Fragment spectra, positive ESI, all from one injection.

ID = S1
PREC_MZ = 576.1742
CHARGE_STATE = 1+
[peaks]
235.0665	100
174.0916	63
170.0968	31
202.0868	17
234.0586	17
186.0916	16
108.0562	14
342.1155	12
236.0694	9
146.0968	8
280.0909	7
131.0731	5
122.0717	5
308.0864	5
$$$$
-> Low-mass fragments fit 146.0968 C10H12N+, 108.0562 C5H6N3+. RT 2183 s.

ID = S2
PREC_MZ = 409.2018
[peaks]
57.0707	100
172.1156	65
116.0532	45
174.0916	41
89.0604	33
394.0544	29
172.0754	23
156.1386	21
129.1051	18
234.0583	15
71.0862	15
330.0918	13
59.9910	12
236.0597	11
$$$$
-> Low-mass fragments fit 89.0604 C4H9O2+, 71.0862 C5H11+, 57.0707 C4H9+. Often a marker: 89.0604 (polyethylene glycol unit); isomers are possible. RT 2183 s.

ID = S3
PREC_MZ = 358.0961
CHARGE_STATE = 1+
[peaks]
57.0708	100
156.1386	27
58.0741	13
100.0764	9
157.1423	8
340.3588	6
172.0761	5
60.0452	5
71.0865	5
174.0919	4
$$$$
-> Ranked ion formulas (unconfirmed): C15H20NO7S+, score 0.69. Under C15H20NO7S+: peaks explained: 172.0761 C11H10NO+, 100.0764 C5H10NO+, 71.0865 C5H11+, 60.0452 C2H6NO+, 57.0708 C4H9+. RT 2184 s.

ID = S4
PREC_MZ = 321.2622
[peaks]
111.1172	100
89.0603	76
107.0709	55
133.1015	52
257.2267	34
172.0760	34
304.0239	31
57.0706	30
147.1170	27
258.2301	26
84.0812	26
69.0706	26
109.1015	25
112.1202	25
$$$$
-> Ion formula C20H34NO2+; adduct and structure open. What was isolated is the M+1 isotope of that ion. Estimated probability 0.90. RT 2184 s.

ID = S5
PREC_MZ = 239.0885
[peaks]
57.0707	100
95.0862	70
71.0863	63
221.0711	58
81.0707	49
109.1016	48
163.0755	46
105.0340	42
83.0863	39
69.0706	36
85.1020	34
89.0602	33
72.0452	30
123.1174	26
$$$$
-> Low-mass fragments fit 109.1016 C8H13+, 95.0862 C7H11+, 89.0602 C4H9O2+, 85.1020 C6H13+, 83.0863 C6H11+, 81.0707 C6H9+, 72.0452 C3H6NO+, 71.0863 C5H11+, 69.0706 C5H9+, 57.0707 C4H9+. Often a marker: 89.0602 (polyethylene glycol unit); isomers are possible. RT 2184 s.

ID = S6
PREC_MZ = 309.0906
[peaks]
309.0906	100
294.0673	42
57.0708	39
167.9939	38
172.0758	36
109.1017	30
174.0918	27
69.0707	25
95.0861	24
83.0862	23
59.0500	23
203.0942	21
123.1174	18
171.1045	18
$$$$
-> Low-mass fragments fit 123.1174 C9H15+, 109.1017 C8H13+, 95.0861 C7H11+, 83.0862 C6H11+, 69.0707 C5H9+, 59.0500 C3H7O+, 57.0708 C4H9+. RT 2184 s.

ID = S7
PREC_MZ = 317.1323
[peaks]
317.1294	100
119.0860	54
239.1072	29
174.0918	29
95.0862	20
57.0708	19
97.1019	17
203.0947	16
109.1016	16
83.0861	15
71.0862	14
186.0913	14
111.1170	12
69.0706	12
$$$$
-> Ranked ion formulas (unconfirmed): C17H21N2O2S+, score 0.79. The first would be C17H20N2O2S as [M+H]+. Under C17H21N2O2S+: fragment formulas: 239.1072 C16H15O2+, 186.0913 C12H12NO+, 119.0860 C9H11+, 111.1170 C8H15+, 109.1016 C8H13+, 97.1019 C7H13+, 95.0862 C7H11+, 83.0861 C6H11+, 71.0862 C5H11+, 69.0706 C5H9+, 57.0708 C4H9+. RT 2185 s.

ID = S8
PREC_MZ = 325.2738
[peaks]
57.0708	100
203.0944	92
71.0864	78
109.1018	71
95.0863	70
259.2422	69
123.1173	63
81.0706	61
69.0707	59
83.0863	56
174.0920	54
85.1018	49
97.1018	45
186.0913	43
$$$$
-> Ion C20H37O3+, likely [M+H]+ of C20H36O3; structure open. Estimated probability 0.83. RT 2185 s.
Assigned peaks: m/z 57.0708 C4H9+; m/z 69.0707 C5H9+; m/z 71.0864 C5H11+; m/z 81.0706 C6H9+; m/z 83.0863 C6H11+; m/z 85.1018 C6H13+; m/z 95.0863 C7H11+; m/z 97.1018 C7H13+; m/z 109.1018 C8H13+; m/z 123.1173 C9H15+

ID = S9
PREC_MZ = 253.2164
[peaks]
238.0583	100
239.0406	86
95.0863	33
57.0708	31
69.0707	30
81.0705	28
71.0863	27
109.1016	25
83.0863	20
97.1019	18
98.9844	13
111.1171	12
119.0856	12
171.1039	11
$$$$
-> Ion formula C16H29O2+; adduct and structure open. Estimated probability 1.00. RT 2185 s.
Assigned peaks: m/z 57.0708 C4H9+; m/z 69.0707 C5H9+; m/z 71.0863 C5H11+; m/z 81.0705 C6H9+; m/z 83.0863 C6H11+; m/z 95.0863 C7H11+; m/z 97.1019 C7H13+; m/z 109.1016 C8H13+; m/z 111.1171 C8H15+; m/z 119.0856 C9H11+

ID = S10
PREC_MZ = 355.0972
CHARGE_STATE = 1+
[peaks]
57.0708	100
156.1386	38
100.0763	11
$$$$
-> Ranked ion formulas (unconfirmed): C15H19N2O6S+, score 0.11. Low-mass fragments fit 100.0763 C5H10NO+, 57.0708 C4H9+. RT 2186 s.

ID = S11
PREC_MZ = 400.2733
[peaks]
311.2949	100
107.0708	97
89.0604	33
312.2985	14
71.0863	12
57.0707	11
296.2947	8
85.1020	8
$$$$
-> Low-mass fragments fit 107.0708 C4H11O3+, 89.0604 C4H9O2+, 85.1020 C6H13+, 71.0863 C5H11+, 57.0707 C4H9+. Often a marker: 89.0604 (polyethylene glycol unit); isomers are possible. RT 2186 s.

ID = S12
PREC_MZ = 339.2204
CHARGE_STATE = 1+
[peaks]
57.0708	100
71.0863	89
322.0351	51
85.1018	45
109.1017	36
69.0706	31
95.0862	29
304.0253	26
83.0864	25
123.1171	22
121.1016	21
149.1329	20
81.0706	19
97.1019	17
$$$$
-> Low-mass fragments fit 149.1329 C11H17+, 123.1171 C9H15+, 121.1016 C9H13+, 109.1017 C8H13+, 97.1019 C7H13+, 95.0862 C7H11+, 85.1018 C6H13+, 83.0864 C6H11+, 81.0706 C6H9+, 71.0863 C5H11+, 69.0706 C5H9+, 57.0708 C4H9+. RT 2186 s.

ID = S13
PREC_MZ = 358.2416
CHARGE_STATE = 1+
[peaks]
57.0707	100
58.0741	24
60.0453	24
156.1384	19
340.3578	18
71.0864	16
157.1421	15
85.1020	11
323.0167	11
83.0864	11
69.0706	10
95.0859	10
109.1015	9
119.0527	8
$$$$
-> Ranked ion formulas (unconfirmed): C19H36NO3S+, score 0.72. The first would be C19H35NO3S as [M+H]+. Under C19H36NO3S+: main product ions: 156.1384 C9H18NO+, 119.0527 C5H11OS+, 109.1015 C8H13+, 95.0859 C7H11+, 85.1020 C6H13+, 83.0864 C6H11+, 71.0864 C5H11+, 69.0706 C5H9+, 60.0453 C2H6NO+, 57.0707 C4H9+. RT 2186 s.

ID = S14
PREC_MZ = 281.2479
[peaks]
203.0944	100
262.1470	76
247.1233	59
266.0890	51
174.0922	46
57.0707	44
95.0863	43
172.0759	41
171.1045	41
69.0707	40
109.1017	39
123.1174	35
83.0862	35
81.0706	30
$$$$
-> Ion formula C18H33O2+; adduct and structure open. RT 2187 s.

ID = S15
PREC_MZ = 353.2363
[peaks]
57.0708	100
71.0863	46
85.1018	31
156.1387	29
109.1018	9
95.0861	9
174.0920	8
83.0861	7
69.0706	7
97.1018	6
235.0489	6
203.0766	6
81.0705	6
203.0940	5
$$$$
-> Low-mass fragments fit 109.1018 C8H13+, 97.1018 C7H13+, 95.0861 C7H11+, 85.1018 C6H13+, 83.0861 C6H11+, 81.0705 C6H9+, 71.0863 C5H11+, 69.0706 C5H9+, 57.0708 C4H9+. RT 2187 s.

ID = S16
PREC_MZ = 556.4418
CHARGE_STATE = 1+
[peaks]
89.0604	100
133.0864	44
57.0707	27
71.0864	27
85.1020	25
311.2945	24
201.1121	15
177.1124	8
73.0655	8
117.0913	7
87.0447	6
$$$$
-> Tentatively Octaethylene glycol monododecyl ether, CCCCCCCCCCCCOCCOCCOCCOCCOCCOCCOCCOCCO or a related isomer (C28H58O9, [M+NH4]+). Likely class: Organooxygen compounds. Estimated probability 0.53. RT 2187 s.
Structure candidates for C28H58O9 [M+NH4]+, most likely first: Octaethylene glycol monododecyl ether, CCCCCCCCCCCCOCCOCCOCCOCCOCCOCCOCCOCCO, p=42%; other, p=58%
Assigned peaks: m/z 57.0707 C4H9+; m/z 71.0864 C5H11+; m/z 73.0655 C4H9O+; m/z 85.1020 C6H13+; m/z 87.0447 C4H7O2+; m/z 89.0604 C4H9O2+; m/z 117.0913 C6H13O2+; m/z 133.0864 C6H13O3+; m/z 177.1124 C8H17O4+

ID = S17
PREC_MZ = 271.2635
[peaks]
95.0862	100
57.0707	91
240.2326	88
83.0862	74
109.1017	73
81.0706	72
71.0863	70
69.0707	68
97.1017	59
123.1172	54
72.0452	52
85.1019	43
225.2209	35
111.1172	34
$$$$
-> Low-mass fragments fit 111.1172 C8H15+, 97.1017 C7H13+, 85.1019 C6H13+, 83.0862 C6H11+, 71.0863 C5H11+, 69.0707 C5H9+, 57.0707 C4H9+. RT 2187 s.

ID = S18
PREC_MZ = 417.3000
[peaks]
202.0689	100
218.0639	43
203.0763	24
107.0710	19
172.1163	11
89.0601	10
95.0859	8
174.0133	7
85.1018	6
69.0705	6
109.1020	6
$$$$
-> Low-mass fragments fit 109.1020 C8H13+, 107.0710 C4H11O3+, 95.0859 C7H11+, 89.0601 C4H9O2+, 85.1018 C6H13+, 69.0705 C5H9+. RT 2187 s.

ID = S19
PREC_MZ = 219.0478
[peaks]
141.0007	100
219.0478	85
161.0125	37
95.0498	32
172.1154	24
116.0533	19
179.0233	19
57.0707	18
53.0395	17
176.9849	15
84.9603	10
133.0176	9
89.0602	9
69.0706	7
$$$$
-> Tentatively Diphenylsulfone, O=S(=O)(c1ccccc1)c1ccccc1 or a related isomer (C12H10O2S, [M+H]+). Estimated probability 0.69. RT 2188 s.
Structure candidates for C12H10O2S [M+H]+, most likely first: Diphenylsulfone, O=S(=O)(c1ccccc1)c1ccccc1, p=20%; other, p=80%
Assigned peaks: m/z 53.0395 C4H5+; m/z 95.0498 C6H7O+; m/z 141.0007 C6H5O2S+ (loss of C6H6); m/z 219.0478 C12H11O2S+ (precursor)

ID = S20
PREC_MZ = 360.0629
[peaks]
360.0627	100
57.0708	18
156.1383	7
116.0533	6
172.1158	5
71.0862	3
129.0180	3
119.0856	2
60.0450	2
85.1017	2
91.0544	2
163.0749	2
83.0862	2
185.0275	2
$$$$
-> Low-mass fragments fit 119.0856 C9H11+, 91.0544 C7H7+, 85.1017 C6H13+, 83.0862 C6H11+, 71.0862 C5H11+, 60.0450 C2H6NO+, 57.0708 C4H9+. RT 2188 s.

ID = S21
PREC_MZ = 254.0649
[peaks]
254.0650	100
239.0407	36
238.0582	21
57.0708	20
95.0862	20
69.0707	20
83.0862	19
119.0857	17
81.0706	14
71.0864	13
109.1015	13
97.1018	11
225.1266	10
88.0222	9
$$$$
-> Low-mass fragments fit 95.0862 C7H11+, 81.0706 C6H9+, 71.0864 C5H11+, 69.0707 C5H9+, 57.0708 C4H9+. RT 2188 s.

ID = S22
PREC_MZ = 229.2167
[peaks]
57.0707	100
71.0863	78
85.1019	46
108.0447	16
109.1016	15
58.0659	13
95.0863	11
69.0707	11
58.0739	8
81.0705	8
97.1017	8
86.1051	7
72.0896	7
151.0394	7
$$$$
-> Tentatively Myristic acid, CCCCCCCCCCCCCC(=O)O or a related isomer (C14H28O2, [M+H]+). Likely class: Fatty Acyls. Estimated probability 0.60. RT 2188 s.
Structure candidates for C14H28O2 [M+H]+, most likely first: Myristic acid, CCCCCCCCCCCCCC(=O)O, p=14%; other, p=86%
Assigned peaks: m/z 57.0707 C4H9+; m/z 69.0707 C5H9+; m/z 71.0863 C5H11+; m/z 81.0705 C6H9+; m/z 85.1019 C6H13+; m/z 95.0863 C7H11+; m/z 97.1017 C7H13+; m/z 109.1016 C8H13+

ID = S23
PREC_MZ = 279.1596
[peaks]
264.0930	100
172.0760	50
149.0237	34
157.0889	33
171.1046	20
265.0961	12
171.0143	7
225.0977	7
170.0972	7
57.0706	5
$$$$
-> Ion C16H23O4+, likely [M+H]+ of C16H22O4; structure open. RT 2189 s.

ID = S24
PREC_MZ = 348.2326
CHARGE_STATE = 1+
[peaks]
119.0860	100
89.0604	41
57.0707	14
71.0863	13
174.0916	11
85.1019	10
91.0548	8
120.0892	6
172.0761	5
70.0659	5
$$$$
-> Low-mass fragments fit 119.0860 C9H11+, 91.0548 C7H7+, 89.0604 C4H9O2+, 85.1019 C6H13+, 71.0863 C5H11+, 57.0707 C4H9+. Often a marker: 89.0604 (polyethylene glycol unit); isomers are possible. RT 2189 s.

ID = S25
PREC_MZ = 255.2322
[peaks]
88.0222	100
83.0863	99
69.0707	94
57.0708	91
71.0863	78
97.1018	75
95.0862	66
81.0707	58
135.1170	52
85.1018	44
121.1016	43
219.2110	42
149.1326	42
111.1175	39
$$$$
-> Ion formula C16H31O2+; adduct and structure open. Likely class: Fatty Acyls. Estimated probability 1.00. RT 2190 s.
Assigned peaks: m/z 57.0708 C4H9+; m/z 69.0707 C5H9+; m/z 71.0863 C5H11+; m/z 81.0707 C6H9+; m/z 83.0863 C6H11+; m/z 85.1018 C6H13+; m/z 95.0862 C7H11+; m/z 97.1018 C7H13+; m/z 111.1175 C8H15+; m/z 121.1016 C9H13+; m/z 135.1170 C10H15+; m/z 219.2110 C16H27+ (loss of 2 H2O)

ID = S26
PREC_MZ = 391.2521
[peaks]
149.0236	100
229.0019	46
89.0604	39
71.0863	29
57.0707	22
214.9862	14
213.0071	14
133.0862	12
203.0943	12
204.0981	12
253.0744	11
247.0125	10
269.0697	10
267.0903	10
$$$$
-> Low-mass fragments fit 89.0604 C4H9O2+, 71.0863 C5H11+, 57.0707 C4H9+. Often a marker: 89.0604 (polyethylene glycol unit); isomers are possible. RT 2190 s.

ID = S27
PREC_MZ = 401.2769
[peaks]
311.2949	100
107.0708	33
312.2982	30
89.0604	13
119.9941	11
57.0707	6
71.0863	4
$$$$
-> Ranked ion formulas (unconfirmed): C19H37N4O5+, score 0.08. Low-mass fragments fit 107.0708 C4H11O3+, 89.0604 C4H9O2+, 57.0707 C4H9+. RT 2190 s.

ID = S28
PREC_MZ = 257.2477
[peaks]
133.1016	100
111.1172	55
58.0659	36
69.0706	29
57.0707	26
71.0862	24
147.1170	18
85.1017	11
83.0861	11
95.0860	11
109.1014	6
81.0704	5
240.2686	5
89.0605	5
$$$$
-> Ion formula C16H33O2+; adduct and structure open. Estimated probability 1.00. RT 2190 s.
Assigned peaks: m/z 57.0707 C4H9+; m/z 69.0706 C5H9+; m/z 71.0862 C5H11+; m/z 81.0704 C6H9+; m/z 83.0861 C6H11+; m/z 85.1017 C6H13+; m/z 95.0860 C7H11+; m/z 109.1014 C8H13+; m/z 111.1172 C8H15+

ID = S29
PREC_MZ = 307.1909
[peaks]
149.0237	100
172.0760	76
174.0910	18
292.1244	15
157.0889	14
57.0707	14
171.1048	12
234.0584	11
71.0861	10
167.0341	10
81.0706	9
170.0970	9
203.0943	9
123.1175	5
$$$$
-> Ion C18H27O4+, likely [M+H]+ of C18H26O4; structure open. RT 2190 s.

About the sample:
Source given for the study: environmental samples
Study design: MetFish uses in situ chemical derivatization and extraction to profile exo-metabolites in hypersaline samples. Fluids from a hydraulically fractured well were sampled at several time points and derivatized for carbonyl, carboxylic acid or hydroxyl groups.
Run details: material: fracking fluid; method: amino acid targeted analysis
Data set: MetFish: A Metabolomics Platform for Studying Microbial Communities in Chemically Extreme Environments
